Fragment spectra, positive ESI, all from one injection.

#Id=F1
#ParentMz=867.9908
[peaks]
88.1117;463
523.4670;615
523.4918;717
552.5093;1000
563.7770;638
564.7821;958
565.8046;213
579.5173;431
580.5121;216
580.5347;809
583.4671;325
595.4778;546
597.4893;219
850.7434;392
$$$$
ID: By mass alone: 88.1117 C5H14N+. Retention 604 s.

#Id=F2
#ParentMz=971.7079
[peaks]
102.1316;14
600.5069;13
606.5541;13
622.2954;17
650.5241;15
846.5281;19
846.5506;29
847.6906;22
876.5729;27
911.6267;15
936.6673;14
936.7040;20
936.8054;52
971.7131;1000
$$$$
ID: Best ion formula, uncertain: C63H96NaO6+. This ion alone may not settle the call. Retention 587 s.

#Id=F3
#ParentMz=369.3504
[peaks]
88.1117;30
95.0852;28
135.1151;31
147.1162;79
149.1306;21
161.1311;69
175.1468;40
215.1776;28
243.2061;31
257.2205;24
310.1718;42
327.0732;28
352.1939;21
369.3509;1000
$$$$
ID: The ion is C27H45+. Retention 978 s.

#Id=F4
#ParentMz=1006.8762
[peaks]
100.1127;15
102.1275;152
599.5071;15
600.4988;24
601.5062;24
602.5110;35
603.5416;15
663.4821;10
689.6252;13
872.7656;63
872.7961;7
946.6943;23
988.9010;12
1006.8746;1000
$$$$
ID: By mass alone: 102.1275 C6H16N+, 100.1127 C6H14N+. Retention 615 s.

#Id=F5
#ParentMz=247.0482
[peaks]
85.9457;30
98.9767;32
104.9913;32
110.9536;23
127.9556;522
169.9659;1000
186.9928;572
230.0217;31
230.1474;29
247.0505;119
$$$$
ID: Tentative formulas, best first: C7H11N4O4S+ (72% of fragment height). Retention 852 s.

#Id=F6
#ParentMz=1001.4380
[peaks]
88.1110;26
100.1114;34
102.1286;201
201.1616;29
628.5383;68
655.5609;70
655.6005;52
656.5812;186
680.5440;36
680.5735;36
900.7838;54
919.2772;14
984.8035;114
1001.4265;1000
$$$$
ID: By mass alone: 102.1286 C6H16N+, 100.1114 C6H14N+. Retention 631 s.

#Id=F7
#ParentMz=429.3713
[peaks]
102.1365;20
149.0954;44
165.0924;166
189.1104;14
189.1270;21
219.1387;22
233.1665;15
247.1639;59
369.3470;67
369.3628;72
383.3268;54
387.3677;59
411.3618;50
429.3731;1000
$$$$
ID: Best ion formula, uncertain: C29H49O2+. Retention 639 s.

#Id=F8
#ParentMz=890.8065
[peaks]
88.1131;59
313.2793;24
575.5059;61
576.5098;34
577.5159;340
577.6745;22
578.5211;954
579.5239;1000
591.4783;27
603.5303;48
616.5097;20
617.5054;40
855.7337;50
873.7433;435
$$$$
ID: Best ion formula, uncertain: C56H106NO6+. The selected precursor is its M+2 isotope peak. Retention 599 s.

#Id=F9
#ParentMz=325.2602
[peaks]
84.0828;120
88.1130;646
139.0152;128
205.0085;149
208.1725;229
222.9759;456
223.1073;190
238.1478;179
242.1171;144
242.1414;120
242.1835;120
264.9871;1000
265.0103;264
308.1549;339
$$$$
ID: By mass alone: 88.1130 C5H14N+. Retention 794 s.

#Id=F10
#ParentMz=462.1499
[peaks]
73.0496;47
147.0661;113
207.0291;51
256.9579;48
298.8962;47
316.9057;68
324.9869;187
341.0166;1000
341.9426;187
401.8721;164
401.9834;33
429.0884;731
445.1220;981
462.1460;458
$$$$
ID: Reads as siloxane background ion. Retention 991 s.

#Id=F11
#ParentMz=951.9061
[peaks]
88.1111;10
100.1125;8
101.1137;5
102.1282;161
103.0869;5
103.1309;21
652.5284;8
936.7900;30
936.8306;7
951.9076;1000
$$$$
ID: By mass alone: 102.1282 C6H16N+, 88.1111 C5H14N+. Retention 653 s.

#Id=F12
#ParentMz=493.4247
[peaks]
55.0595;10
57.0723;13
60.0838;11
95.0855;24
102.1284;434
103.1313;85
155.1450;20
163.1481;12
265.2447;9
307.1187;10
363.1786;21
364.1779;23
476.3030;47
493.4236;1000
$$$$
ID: By mass alone: 102.1284 C6H16N+, 95.0855 C7H11+. Retention 593 s.

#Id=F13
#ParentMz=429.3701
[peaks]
89.1178;22
102.1292;24
149.1020;17
163.1127;36 [C11H15O+]
165.0918;218 [C10H13O2+]
175.1088;28
177.0982;19
191.1064;19 [C12H15O2+]
191.1194;23
205.1248;40
219.1313;21
303.2253;24
383.3311;36 [C27H43O+ (C2H6O lost)]
429.3750;1000 [precursor]
$$$$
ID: Best ion formula, uncertain: C29H49O2+. This spectrum alone may not be enough to confirm it. Retention 588 s.
Possible structures for C29H48O2 [M+H]+ (probability): CCC(CCC(C)C1CCC2C3C(=O)C=C4CC(O)CCC4(C)C3CCC12C)C(C)C (0.19); Stigmastane-3,6-dione, CCC(CCC(C)C1CCC2C3CC(=O)C4CC(=O)CCC4(C)C3CCC12C)C(C)C (0.03); CCC(CCC(C)C1CCC2C3C(C=O)=C4CC(O)CCC4(C)C3CCC12C)C(C)C (0.03); none of these (0.75)

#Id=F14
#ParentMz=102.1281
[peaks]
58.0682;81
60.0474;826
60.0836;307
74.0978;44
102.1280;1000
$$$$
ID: Best ion formula, uncertain: C6H16N+. Some main peaks are unassigned, so the spectrum may be mixed. Retention 534 s.

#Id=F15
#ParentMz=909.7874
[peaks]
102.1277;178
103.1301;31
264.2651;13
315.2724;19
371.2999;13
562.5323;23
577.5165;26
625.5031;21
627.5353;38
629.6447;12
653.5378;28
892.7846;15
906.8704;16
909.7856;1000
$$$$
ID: Best ion formula, uncertain: C59H105O6+. Retention 635 s.

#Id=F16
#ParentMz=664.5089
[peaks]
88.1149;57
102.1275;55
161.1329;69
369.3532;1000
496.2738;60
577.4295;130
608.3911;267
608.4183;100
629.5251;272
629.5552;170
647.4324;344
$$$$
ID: By mass alone: 161.1329 C12H17+, 102.1275 C6H16N+. Retention 648 s.

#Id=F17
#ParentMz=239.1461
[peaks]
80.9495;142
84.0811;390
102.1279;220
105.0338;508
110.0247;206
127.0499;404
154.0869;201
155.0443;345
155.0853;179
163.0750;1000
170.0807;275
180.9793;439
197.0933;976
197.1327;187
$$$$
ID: By mass alone: 102.1279 C6H16N+. Retention 937 s.

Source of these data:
Study organism: Homo sapiens
Title: Metabolomics Workbench ST000708 - GNPS - Metabolic effects of weight reduction of very low energy diet vs dietary counseling
